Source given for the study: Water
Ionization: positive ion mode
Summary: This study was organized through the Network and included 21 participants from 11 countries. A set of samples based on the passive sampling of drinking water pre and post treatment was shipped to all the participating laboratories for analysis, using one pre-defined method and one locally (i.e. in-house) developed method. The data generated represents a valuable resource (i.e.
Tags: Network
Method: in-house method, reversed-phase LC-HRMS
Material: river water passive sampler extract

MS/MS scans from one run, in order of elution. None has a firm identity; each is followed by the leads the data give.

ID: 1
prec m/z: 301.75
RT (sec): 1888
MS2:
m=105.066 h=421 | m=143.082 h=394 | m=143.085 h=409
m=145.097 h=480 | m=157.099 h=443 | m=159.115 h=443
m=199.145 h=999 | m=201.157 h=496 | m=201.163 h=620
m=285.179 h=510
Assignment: Formula: undetermined. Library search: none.

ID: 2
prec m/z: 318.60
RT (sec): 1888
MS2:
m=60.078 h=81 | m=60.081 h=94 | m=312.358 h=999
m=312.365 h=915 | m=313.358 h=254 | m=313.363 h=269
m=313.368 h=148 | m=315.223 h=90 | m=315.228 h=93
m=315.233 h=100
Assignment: By mass alone: 60.081 C3H10N+. Formula: undetermined. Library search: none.

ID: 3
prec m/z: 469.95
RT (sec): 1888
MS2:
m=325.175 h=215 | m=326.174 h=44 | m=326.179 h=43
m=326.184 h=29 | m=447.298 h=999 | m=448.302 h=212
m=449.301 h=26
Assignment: Reads as inorganic or metal-containing ion. This scan alone may not settle the call. Confidence 0.78.

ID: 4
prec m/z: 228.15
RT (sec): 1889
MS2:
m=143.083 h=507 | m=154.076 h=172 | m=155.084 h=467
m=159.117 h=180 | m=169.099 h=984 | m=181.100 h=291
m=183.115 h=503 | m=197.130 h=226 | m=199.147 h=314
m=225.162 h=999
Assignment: By mass alone: 159.117 C12H15+. Formula: undetermined. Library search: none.

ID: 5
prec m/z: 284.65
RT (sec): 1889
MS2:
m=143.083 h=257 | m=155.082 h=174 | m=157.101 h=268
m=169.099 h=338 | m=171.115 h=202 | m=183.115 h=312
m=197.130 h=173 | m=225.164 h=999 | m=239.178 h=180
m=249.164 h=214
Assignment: Reads as inorganic or metal-containing ion. This scan alone may not settle the call. Confidence 0.78.

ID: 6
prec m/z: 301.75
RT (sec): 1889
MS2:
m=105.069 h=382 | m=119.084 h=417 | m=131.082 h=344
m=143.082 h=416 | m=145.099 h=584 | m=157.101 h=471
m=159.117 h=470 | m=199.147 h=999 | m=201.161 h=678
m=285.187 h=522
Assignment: Formula: undetermined. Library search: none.

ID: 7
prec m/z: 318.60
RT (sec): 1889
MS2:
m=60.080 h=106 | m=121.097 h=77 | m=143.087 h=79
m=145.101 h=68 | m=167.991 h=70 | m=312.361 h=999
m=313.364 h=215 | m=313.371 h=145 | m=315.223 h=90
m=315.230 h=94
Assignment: Formula: undetermined. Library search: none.

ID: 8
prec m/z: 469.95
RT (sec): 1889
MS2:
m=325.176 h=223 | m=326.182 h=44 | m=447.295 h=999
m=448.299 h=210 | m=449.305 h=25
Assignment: Reads as inorganic or metal-containing ion. This scan alone may not settle the call. Confidence 0.78.

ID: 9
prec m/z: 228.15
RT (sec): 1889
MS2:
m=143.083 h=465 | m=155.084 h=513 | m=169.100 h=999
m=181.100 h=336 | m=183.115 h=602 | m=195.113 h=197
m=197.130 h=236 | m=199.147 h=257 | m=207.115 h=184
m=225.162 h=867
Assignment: Formula: undetermined. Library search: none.

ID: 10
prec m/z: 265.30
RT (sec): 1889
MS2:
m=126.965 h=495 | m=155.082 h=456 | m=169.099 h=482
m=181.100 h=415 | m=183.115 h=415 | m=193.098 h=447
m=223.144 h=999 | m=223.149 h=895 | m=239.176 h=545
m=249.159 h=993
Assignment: Formula: undetermined. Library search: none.

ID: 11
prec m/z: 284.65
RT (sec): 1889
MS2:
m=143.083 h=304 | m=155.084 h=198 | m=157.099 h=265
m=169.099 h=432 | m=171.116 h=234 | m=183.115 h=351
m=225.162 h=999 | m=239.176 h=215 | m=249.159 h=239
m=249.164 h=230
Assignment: Reads as inorganic or metal-containing ion. This scan alone may not settle the call. Confidence 0.78.

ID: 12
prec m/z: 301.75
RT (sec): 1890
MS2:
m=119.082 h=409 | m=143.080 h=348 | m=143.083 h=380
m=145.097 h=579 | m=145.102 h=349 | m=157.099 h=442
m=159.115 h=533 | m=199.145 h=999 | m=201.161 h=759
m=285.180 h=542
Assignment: Formula: undetermined. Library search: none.

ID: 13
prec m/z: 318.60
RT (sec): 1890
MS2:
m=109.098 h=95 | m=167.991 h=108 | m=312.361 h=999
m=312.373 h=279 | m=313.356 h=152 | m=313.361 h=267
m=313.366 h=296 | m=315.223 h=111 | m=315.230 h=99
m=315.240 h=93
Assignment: Formula: undetermined. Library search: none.

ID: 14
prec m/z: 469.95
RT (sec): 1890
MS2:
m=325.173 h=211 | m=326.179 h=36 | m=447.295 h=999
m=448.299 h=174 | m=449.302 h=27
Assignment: Reads as inorganic or metal-containing ion. This scan alone may not settle the call. Confidence 0.78.

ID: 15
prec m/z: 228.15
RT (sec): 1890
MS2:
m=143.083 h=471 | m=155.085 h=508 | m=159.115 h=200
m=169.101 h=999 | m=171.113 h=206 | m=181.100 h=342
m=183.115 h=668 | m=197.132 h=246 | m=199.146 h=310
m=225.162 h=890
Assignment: By mass alone: 155.085 C12H11+. Formula: undetermined. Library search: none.

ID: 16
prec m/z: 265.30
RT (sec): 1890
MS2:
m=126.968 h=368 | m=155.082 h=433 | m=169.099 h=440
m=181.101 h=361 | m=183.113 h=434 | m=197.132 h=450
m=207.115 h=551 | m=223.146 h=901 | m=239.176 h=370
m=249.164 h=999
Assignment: Formula: undetermined. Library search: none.

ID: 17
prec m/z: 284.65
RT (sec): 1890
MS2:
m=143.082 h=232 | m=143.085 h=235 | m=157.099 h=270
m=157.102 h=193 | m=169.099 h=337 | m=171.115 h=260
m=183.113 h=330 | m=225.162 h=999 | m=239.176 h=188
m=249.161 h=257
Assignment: Reads as inorganic or metal-containing ion. This scan alone may not settle the call. Confidence 0.78.

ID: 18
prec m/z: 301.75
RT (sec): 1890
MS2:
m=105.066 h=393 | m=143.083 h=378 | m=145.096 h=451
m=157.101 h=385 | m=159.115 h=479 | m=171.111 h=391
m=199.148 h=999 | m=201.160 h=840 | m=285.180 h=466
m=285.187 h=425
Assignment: Formula: undetermined. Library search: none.

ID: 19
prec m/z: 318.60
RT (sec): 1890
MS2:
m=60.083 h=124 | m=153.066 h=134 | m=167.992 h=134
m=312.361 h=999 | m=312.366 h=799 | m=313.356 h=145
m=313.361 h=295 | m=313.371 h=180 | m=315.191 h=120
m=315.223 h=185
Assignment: Formula: undetermined. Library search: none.

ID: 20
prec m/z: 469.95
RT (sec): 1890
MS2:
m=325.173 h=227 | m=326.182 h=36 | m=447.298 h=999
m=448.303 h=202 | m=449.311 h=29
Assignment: Reads as inorganic or metal-containing ion. This scan alone may not settle the call. Confidence 0.78.

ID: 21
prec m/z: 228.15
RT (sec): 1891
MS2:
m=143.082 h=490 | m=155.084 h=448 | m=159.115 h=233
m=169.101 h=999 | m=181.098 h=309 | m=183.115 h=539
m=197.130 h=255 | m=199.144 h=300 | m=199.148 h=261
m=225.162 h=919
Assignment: Formula: undetermined. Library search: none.

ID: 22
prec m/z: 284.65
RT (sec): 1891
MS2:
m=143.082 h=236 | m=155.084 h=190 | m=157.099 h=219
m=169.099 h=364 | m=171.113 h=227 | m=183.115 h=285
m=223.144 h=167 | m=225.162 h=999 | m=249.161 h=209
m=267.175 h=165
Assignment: Reads as inorganic or metal-containing ion. This scan alone may not settle the call. Confidence 0.78.

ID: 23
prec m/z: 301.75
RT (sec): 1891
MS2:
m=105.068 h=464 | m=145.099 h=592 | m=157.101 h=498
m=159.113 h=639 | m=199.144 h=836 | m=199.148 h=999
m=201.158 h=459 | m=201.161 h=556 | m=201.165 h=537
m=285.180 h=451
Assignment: Formula: undetermined. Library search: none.

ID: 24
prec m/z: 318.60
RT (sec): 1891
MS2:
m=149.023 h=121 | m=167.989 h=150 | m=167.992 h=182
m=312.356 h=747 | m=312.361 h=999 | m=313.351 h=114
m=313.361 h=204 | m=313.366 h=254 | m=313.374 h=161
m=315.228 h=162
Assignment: Formula: undetermined. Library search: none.

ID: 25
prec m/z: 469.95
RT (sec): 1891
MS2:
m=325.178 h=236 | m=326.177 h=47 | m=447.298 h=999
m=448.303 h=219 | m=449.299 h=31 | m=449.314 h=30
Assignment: Reads as inorganic or metal-containing ion. This scan alone may not settle the call. Confidence 0.78.

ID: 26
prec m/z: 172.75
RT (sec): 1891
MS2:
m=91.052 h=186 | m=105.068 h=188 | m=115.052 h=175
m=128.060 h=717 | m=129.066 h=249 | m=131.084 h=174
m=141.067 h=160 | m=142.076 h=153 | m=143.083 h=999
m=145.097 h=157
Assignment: Formula: undetermined. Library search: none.

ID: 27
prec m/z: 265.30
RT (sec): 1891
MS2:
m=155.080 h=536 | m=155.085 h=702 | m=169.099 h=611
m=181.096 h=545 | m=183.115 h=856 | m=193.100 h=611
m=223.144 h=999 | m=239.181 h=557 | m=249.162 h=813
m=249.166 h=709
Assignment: Formula: undetermined. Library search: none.

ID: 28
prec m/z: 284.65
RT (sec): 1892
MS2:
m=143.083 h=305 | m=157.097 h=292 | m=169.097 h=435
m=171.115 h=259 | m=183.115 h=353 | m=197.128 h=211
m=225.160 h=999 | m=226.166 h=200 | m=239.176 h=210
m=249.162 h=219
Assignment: Reads as inorganic or metal-containing ion. This scan alone may not settle the call. Confidence 0.78.

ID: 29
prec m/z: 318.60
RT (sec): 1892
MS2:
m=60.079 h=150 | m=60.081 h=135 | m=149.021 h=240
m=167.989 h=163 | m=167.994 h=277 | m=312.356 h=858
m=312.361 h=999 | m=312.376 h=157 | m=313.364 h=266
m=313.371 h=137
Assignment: By mass alone: 60.081 C3H10N+. Formula: undetermined. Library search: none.

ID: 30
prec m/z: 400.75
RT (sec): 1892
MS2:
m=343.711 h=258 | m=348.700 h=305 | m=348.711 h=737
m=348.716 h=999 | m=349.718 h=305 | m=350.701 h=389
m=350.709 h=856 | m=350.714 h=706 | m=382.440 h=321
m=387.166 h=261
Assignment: Reads as inorganic or metal-containing ion. Confidence 0.65.

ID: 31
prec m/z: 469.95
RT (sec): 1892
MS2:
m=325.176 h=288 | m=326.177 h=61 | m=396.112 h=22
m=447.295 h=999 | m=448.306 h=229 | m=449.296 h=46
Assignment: Reads as inorganic or metal-containing ion. This scan alone may not settle the call. Confidence 0.78.

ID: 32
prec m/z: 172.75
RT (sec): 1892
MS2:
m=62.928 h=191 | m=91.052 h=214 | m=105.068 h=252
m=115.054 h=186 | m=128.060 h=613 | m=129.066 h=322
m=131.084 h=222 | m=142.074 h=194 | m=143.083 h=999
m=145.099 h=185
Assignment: Formula: undetermined. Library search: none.

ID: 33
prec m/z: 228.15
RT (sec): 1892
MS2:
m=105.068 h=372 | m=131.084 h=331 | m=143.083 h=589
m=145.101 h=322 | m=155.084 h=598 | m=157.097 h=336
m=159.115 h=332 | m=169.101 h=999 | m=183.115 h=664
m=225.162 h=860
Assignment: Formula: undetermined. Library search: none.

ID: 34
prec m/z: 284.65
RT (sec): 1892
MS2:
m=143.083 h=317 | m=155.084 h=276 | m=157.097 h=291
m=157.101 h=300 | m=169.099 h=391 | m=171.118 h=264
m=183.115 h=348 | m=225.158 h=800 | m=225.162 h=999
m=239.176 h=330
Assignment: Reads as inorganic or metal-containing ion. This scan alone may not settle the call. Confidence 0.78.
